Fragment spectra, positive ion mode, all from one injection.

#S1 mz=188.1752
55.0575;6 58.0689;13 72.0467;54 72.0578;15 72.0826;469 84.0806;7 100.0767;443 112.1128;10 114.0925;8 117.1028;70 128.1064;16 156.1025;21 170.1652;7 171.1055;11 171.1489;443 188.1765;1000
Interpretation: Tentative composition C9H22N3O+. This scan alone may not settle the call. tR 38 s.

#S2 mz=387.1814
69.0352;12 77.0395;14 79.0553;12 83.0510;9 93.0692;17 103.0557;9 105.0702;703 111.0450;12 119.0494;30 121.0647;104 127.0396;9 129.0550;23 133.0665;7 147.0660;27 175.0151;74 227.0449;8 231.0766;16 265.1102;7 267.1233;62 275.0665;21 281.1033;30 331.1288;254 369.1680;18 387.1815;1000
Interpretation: [M+H]+ of C22H26O6; best candidate, uncertain: Cc1ccc(C2OC3COC(c4ccc(C)cc4)OC3C(C(O)CO)O2)cc1. Confidence 0.51. tR 38 s.
Structure candidates for C22H26O6 [M+H]+, most likely first: Cc1ccc(C2OC3COC(c4ccc(C)cc4)OC3C(C(O)CO)O2)cc1: 0.51; Cc1ccc(C2OCC(C(O)C(O)C3COC(c4ccc(C)cc4)O3)O2)cc1: 0.05; other: 0.44
Peak formulas, by exact mass: 105.0702: C8H9+; 119.0494: C8H7O+; 121.0647: C8H9O+; 267.1233: C14H19O5+ (loss of C8H8O); 281.1033: C14H17O6+ (loss of C8H10); 387.1815: C22H27O6+ (precursor)

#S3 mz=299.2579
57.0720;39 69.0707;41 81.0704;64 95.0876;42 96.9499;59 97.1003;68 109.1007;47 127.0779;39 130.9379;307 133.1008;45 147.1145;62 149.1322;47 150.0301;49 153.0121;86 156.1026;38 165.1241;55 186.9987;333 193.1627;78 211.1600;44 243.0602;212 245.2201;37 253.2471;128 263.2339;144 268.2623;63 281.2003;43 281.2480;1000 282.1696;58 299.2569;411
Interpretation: The ion is C18H35O3+. This scan alone may not settle the call. tR 63 s.

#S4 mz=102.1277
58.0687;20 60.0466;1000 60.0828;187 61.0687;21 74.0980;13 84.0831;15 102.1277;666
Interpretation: Tentative composition C6H16N+. tR 66 s.

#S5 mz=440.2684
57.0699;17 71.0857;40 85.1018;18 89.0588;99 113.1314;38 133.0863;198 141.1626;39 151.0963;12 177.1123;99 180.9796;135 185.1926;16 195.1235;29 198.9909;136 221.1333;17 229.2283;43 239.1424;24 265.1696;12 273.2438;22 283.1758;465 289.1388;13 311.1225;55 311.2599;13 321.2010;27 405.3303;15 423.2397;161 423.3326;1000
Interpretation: Tentative composition C20H42NO7S+. Confidence 0.63. tR 67 s.
Structure candidates for C20H38O7S [M+NH4]+, most likely first: Docusate, CCCCC(CC)COC(=O)CC(C(=O)OCC(CC)CCCC)S(=O)(=O)O: 0.30; 1,4-dioctoxy-1,4-dioxobutane-2-sulfonic acid, CCCCCCCCOC(=O)CC(C(=O)OCCCCCCCC)S(=O)(=O)O: 0.09; other: 0.61
Peak formulas, by exact mass: 71.0857: C5H11+; 89.0588: C4H9O2+; 133.0863: C6H13O3+; 177.1123: C8H17O4+; 180.9796: C4H5O6S+; 198.9909: C4H7O7S+; 283.1758: C12H27O7+ (loss of C8H15NS); 423.2397: C20H39O7S+ (loss of NH3)

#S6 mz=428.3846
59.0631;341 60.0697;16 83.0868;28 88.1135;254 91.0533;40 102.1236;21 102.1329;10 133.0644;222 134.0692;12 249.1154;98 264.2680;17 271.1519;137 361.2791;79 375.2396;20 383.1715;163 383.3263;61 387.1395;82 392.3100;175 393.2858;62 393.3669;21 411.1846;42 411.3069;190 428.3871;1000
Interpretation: Precursor loses C2H7N to 383.3263. Small ions: 91.0533 C7H7+. tR 72 s.

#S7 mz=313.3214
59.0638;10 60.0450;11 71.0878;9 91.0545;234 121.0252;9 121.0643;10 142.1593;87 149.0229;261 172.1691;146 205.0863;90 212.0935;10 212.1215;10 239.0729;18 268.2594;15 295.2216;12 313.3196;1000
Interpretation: Ion C19H41N2O+, likely [M+H]+ of C19H40N2O; structure open. Likely class: Carboxylic acids and derivatives. Confidence 0.88. tR 74 s.
Peak formulas, by exact mass: 60.0450: C2H6NO+; 91.0545: C7H7+; 142.1593: C9H20N+ (loss of C10H21NO); 172.1691: C10H22NO+ (loss of C9H19N); 313.3196: C19H41N2O+ (precursor)

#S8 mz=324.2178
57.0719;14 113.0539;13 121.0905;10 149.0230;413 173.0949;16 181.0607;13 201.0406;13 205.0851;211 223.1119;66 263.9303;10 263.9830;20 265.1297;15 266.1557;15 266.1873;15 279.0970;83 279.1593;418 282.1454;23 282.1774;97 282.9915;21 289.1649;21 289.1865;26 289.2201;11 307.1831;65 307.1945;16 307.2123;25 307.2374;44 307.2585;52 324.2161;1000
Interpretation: Tentative composition C18H30NO4+. This scan alone may not settle the call. Confidence 0.87. tR 74 s.
Peak formulas, by exact mass: 149.0230: C8H5O3+ (loss of C10H25NO); 279.1593: C16H23O4+ (loss of C2H7N); 324.2161: C18H30NO4+ (precursor)

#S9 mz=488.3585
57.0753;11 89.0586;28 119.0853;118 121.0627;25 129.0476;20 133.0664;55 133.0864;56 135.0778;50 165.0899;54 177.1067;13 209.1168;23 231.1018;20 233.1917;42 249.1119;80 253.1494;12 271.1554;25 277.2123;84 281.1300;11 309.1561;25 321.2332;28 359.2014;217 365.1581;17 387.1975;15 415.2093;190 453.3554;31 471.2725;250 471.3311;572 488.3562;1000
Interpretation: [M+NH4]+ of C26H46O7, probably CC(C)(C)CC(C)(C)c1ccc(OCCOCCOCCOCCOCCOCCO)cc1. Likely class: Benzene and substituted derivatives. This scan alone may not settle the call. Confidence 0.73. tR 77 s.
Structure candidates for C26H46O7 [M+NH4]+, most likely first: CC(C)(C)CC(C)(C)c1ccc(OCCOCCOCCOCCOCCOCCO)cc1: 0.73; other: 0.27
Peak formulas, by exact mass: 119.0853: C9H11+; 209.1168: C12H17O3+; 249.1119: C14H17O4+; 471.3311: C26H47O7+ (loss of NH3); 488.3562: C26H50NO7+ (precursor)

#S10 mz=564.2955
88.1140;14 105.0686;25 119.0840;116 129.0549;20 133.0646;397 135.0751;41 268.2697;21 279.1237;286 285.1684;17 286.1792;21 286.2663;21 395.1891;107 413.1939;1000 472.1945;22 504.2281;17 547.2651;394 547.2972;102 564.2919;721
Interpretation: Ion C33H42NO7+, likely [M+NH4]+ of C33H38O7; structure open. Confidence 0.77. tR 77 s.
Peak formulas, by exact mass: 133.0646: C9H9O+; 279.1237: C15H19O5+; 413.1939: C24H29O6+ (loss of C9H13NO); 564.2919: C33H42NO7+ (precursor)

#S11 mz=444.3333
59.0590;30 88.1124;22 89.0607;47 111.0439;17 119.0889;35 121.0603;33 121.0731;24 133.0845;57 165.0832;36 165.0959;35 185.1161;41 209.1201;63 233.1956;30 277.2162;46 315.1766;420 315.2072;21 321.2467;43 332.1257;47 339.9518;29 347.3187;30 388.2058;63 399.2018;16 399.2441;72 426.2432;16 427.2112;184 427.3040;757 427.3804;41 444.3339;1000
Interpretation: [M+NH4]+ of C24H42O6, probably CC(C)(C)CC(C)(C)c1ccc(OCCOCCOCCOCCOCCO)cc1. This scan alone may not settle the call. Confidence 0.72. tR 80 s.
Structure candidates for C24H42O6 [M+NH4]+, most likely first: CC(C)(C)CC(C)(C)c1ccc(OCCOCCOCCOCCOCCO)cc1: 0.72; other: 0.28
Peak formulas, by exact mass: 185.1161: C10H17O3+; 427.3040: C24H43O6+ (loss of NH3); 444.3339: C24H46NO6+ (precursor)

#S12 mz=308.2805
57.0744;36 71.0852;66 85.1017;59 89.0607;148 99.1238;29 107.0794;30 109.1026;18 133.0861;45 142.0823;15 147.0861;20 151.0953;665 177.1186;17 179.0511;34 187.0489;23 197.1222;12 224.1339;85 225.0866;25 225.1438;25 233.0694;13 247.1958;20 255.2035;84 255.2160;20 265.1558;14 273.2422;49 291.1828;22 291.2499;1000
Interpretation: Small ions: 85.1017 C6H13+, 71.0852 C5H11+. tR 82 s.

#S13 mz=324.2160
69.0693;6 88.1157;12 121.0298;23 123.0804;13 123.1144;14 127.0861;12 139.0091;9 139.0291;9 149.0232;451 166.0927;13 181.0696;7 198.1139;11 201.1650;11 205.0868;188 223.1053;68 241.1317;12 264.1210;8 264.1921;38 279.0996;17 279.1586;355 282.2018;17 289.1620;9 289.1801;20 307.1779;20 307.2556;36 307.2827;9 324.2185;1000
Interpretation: Ion C18H30NO4+, likely [M+NH4]+ of C18H26O4; structure open. This scan alone may not settle the call. Confidence 0.76. tR 85 s.
Structure candidates for C18H26O4 [M+NH4]+, most likely first: 1-O-butyl 4-O-hexyl benzene-1,4-dicarboxylate, CCCCCCOC(=O)c1ccc(C(=O)OCCCC)cc1: 0.09; 1-O-butyl 2-O-hexyl benzene-1,2-dicarboxylate, CCCCCCOC(=O)c1ccccc1C(=O)OCCCC: 0.05; 1-O-butyl 3-O-hexyl benzene-1,3-dicarboxylate, CCCCCCOC(=O)c1cccc(C(=O)OCCCC)c1: 0.03; other: 0.83
Peak formulas, by exact mass: 149.0232: C8H5O3+ (loss of C10H25NO); 279.1586: C16H23O4+ (loss of C2H7N); 289.1801: C18H25O3+ (loss of H2O + NH3); 324.2185: C18H30NO4+ (precursor)

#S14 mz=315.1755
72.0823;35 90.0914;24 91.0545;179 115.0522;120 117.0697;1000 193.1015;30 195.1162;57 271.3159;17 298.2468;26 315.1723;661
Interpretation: Tentative composition C23H23O+. Confidence 0.78. tR 89 s.
Peak formulas, by exact mass: 91.0545: C7H7+; 117.0697: C9H9+ (loss of C14H14O); 195.1162: C15H15+ (loss of C8H8O); 315.1723: C23H23O+ (precursor)

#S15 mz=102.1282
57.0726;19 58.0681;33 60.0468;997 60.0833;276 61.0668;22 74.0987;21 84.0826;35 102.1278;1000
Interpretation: Tentative composition C6H16N+. tR 97 s.

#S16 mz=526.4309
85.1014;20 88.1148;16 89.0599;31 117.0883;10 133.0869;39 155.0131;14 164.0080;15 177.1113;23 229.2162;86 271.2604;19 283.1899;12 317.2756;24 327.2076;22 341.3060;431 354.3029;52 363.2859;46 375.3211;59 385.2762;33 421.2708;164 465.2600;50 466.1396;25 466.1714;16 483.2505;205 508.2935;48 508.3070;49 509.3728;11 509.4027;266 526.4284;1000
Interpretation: Tentative composition C27H60NO8+. This scan alone may not settle the call. tR 106 s.

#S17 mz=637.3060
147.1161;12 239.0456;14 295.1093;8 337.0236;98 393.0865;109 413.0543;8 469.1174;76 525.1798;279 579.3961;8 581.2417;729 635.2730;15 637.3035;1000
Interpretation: Tentative composition C33H51O8P2+. This ion alone may not settle the call. Confidence 0.76. tR 152 s.
Peak formulas, by exact mass: 337.0236: C11H15O8P2+; 393.0865: C15H23O8P2+; 469.1174: C21H27O8P2+ (loss of C12H24); 525.1798: C25H35O8P2+ (loss of C8H16); 581.2417: C29H43O8P2+ (loss of C4H8); 637.3035: C33H51O8P2+ (precursor)

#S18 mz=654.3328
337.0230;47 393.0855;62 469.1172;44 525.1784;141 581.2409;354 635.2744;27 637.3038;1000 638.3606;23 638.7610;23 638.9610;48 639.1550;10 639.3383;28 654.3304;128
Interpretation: [M+NH4]+ of C33H50O8P2; best candidate, uncertain: CC(C)(C)c1ccc(OP2(=O)OCC3(CO2)COP(=O)(Oc2ccc(C(C)(C)C)cc2C(C)(C)C)OC3)c(C(C)(C)C)c1. Confidence 0.63. tR 152 s.
Structure candidates for C33H50O8P2 [M+NH4]+, most likely first: CC(C)(C)c1ccc(OP2(=O)OCC3(CO2)COP(=O)(Oc2ccc(C(C)(C)C)cc2C(C)(C)C)OC3)c(C(C)(C)C)c1: 0.63; other: 0.37
Peak formulas, by exact mass: 337.0230: C11H15O8P2+; 393.0855: C15H23O8P2+; 469.1172: C21H27O8P2+ (loss of C12H27N); 525.1784: C25H35O8P2+ (loss of C8H19N); 581.2409: C29H43O8P2+ (loss of C4H11N); 637.3038: C33H51O8P2+ (loss of NH3); 654.3304: C33H54NO8P2+ (precursor)

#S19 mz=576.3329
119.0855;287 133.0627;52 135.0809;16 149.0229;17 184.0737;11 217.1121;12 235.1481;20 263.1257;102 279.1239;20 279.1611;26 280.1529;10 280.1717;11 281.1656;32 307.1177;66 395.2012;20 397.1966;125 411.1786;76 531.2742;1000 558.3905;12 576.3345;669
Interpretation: Tentative formulas, best first: C30H51NNaO6S+ (94% of fragment height). Precursor loses C2H7N to 531.2742. Small ions: 119.0855 C9H11+. tR 170 s.

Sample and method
Run type: pooled QC
Method: positive mode QTOF lipidomics
Data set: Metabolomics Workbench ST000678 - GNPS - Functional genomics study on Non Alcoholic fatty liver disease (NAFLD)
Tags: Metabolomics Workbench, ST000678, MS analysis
